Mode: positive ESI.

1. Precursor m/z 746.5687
740.996 20
703.876 23
673.734 19
574.701 20
567.512 25 C39H67O2+
523.323 28
483.348 24 C24H52O7P+
469.277 100
467.394 20
457.975 20
441.303 20
381.164 23
341.338 24 C22H45O2+
339.287 50 C21H39O3+
313.266 30
286.243 26
285.243 96 C17H33O3+
281.130 21
239.233 19
201.130 21
160.924 23
74.096 23
Annotation: Tentative composition C41H81NO8P+. Elutes at 7.3 min.

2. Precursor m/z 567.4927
565.384 10
565.250 14
551.496 9
550.489 23
549.488 41 C35H65O4+ loss of H2O
548.544 8
524.149 9
380.752 9
362.928 9
360.168 9
340.339 9
340.295 12
339.286 57 C21H39O3+
334.074 8
313.270 23 C19H37O3+
311.257 13 C19H35O3+
286.246 22
285.242 100 C17H33O3+
245.084 8
211.118 9
186.128 9
97.097 8
Annotation: Tentative composition C35H67O5+. Elutes at 7.3 min.

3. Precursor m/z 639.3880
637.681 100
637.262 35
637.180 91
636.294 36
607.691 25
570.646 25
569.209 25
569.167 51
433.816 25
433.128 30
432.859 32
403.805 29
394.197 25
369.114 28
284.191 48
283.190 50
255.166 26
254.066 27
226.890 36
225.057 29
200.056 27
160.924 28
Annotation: Tentative composition C36H56NaO8+. This scan alone may not settle the call. Elutes at 11.1 min.

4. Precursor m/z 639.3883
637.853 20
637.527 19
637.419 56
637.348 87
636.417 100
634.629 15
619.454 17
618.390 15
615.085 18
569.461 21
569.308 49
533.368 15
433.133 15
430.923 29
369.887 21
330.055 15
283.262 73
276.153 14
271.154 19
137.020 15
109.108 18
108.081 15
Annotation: Tentative composition C36H56NaO8+. This scan alone may not settle the call. Elutes at 11.2 min.

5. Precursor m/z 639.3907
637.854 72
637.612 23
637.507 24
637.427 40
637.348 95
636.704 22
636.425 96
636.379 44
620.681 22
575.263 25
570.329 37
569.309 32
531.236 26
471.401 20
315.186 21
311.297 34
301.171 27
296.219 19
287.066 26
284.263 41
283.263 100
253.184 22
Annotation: Tentative composition C36H56NaO8+. This scan alone may not settle the call. Much of the strong signal is not assigned to this ion. Elutes at 11.2 min.

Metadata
Source: Cyanobacteria
Acquired on: maXis
Preparation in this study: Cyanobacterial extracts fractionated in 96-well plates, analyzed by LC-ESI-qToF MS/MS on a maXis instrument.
Method: LC-ESI-qToF MS/MS, maXis
Title: Cyanobacteria
MassIVE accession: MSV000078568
